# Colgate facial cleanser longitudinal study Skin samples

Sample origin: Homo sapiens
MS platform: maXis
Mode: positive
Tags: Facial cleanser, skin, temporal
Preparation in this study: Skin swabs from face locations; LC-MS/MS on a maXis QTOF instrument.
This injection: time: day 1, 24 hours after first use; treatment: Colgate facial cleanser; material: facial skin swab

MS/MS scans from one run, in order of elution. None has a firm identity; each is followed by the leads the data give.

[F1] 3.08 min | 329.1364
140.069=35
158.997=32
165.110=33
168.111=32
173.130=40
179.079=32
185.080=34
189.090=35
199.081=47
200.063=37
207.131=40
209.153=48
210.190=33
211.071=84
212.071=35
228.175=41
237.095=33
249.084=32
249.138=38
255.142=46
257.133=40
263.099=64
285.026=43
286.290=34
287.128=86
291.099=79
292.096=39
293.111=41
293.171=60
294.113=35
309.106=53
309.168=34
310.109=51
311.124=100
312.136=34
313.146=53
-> Best ion formula, uncertain: C19H21O5+. A better scan would help confirm this. Some main peaks are unassigned, so the spectrum may be mixed.

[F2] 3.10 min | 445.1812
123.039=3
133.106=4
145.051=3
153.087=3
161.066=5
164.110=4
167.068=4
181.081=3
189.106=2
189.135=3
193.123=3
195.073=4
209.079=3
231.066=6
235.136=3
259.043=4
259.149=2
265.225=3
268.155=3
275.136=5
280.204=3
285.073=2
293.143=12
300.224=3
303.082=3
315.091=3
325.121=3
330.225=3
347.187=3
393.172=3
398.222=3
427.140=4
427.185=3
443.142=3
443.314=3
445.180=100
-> Best ion formula, uncertain: C22H30NaO8+. A better scan would help confirm this.

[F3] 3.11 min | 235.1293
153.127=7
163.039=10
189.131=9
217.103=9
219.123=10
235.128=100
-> Best ion formula, uncertain: C12H20NaO3+. A better scan would help confirm this.

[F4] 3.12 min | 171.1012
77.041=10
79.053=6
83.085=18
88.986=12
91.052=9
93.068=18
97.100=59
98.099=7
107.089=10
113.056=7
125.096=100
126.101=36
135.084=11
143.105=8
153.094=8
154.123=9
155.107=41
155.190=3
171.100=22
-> Ion C9H15O3+, likely [M+H]+ of C9H14O3; structure open. A better scan would help confirm this. (p = 0.76).
Annotated peaks: 171.100 = C9H15O3+ (precursor); 125.096 = C8H13O+; 97.100 = C7H13+; 93.068 = C7H9+; 83.085 = C6H11+

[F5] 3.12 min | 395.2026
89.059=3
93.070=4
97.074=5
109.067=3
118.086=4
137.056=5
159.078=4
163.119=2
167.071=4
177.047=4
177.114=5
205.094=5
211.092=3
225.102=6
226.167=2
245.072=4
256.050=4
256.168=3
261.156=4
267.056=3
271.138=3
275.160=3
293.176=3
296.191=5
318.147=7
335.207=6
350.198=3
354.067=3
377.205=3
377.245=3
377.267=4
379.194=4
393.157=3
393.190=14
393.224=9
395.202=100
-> The ion is C19H32NaO7+. Another ion of the same compound would help confirm this.

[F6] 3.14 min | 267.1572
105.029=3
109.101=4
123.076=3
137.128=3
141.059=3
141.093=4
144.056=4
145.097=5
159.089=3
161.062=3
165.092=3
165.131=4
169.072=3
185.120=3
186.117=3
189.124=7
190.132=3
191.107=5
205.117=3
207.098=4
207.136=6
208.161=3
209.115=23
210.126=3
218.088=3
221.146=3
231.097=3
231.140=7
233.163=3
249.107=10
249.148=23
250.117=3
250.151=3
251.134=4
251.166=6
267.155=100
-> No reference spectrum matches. No confident formula. Mass differences fit H2O to 249.148, C2H4O2 to 207.136. Low-mass fragments fit 109.101 C8H13+.

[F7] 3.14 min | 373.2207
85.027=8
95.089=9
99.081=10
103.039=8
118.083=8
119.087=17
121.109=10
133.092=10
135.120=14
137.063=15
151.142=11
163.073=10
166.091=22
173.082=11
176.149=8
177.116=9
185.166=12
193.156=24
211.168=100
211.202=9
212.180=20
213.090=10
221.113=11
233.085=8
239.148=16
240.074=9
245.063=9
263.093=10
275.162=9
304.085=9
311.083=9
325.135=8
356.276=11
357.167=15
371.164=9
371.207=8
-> Ion C19H33O7+, likely [M+H]+ of C19H32O7; structure open. Some main peaks are unassigned, so the spectrum may be mixed.

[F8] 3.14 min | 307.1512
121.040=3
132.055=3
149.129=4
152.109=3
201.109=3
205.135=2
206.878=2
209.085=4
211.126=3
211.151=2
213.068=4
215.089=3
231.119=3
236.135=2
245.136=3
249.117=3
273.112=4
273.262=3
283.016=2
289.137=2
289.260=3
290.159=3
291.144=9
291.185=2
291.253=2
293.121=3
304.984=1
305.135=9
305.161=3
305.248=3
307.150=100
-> Best ion formula, uncertain: C15H24NaO5+. A better scan would help confirm this.

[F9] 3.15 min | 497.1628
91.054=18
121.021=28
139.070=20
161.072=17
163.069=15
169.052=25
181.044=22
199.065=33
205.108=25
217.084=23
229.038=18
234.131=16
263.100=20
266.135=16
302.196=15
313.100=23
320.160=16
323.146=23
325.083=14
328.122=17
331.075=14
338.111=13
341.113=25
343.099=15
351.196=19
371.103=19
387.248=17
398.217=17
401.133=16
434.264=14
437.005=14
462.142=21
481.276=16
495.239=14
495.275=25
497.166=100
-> Best ion formula, uncertain: C23H29O12+. A better scan would help confirm this. Some main peaks are unassigned, so the spectrum may be mixed.

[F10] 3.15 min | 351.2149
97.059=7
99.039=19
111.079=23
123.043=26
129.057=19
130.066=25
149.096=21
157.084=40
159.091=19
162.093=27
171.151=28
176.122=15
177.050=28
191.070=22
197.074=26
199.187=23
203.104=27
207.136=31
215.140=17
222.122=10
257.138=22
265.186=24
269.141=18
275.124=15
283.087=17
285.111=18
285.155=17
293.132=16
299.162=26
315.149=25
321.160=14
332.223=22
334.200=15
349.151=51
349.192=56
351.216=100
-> Best ion formula, uncertain: C20H31O5+. A better scan would help confirm this. Some main peaks are unassigned, so the spectrum may be mixed.

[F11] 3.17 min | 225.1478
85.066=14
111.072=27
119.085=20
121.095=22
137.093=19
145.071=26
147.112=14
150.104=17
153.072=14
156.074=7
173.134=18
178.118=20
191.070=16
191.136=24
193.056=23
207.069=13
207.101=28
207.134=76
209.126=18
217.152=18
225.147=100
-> The ion is C13H21O3+. A better scan would help confirm this.

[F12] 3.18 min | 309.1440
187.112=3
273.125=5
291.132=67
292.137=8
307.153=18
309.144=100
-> Ion C15H21N2O5+, likely [M+H]+ of C15H20N2O5; structure open. (p = 0.80).
Annotated peaks: 309.144 = C15H21N2O5+ (precursor); 291.132 = C15H19N2O4+; 273.125 = C15H17N2O3+

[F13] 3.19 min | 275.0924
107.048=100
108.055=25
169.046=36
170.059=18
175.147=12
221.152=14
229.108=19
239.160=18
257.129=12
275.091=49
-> The ion is C15H15O5+. A better scan would help confirm this.

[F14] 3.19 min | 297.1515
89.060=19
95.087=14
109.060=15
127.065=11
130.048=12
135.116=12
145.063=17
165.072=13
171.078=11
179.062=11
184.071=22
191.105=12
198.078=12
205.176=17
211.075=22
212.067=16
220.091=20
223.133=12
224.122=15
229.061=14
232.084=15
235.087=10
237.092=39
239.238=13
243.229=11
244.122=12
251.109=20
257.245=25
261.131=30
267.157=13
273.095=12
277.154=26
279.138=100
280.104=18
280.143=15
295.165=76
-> Best ion formula, uncertain: C16H25O3S+.

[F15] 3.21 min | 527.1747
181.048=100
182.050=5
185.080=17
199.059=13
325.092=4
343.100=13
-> [M+H]+ of C24H30O13; a weak lead is COc1cc(C(=O)OCC2OC(Oc3cc(OC)c(OC)c(OC)c3)C(O)C(O)C2O)cc(OC)c1O or something close to it. (p = 0.53).
Structure candidates for C24H30O13 [M+H]+, most likely first: COc1cc(C(=O)OCC2OC(Oc3cc(OC)c(OC)c(OC)c3)C(O)C(O)C2O)cc(OC)c1O, p=0.12; COc1cc(OC)c(OC2OC(COC(=O)c3cc(OC)c(O)c(OC)c3)C(O)C(O)C2O)c(OC)c1 (in silico), p=0.04; not listed, p=0.84
Annotated peaks: 343.100 = C15H19O9+; 325.092 = C15H17O8+; 199.059 = C9H11O5+; 185.080 = C9H13O4+; 181.048 = C9H9O4+

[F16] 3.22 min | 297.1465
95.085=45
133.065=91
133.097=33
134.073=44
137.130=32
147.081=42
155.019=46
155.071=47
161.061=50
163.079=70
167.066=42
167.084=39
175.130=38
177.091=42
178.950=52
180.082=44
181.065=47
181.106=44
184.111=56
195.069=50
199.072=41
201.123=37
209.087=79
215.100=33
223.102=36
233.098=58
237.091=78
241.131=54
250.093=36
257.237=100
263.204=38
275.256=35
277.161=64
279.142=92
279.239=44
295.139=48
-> Best ion formula, uncertain: C19H21O3+. A better scan would help confirm this. Some main peaks are unassigned, so the spectrum may be mixed.
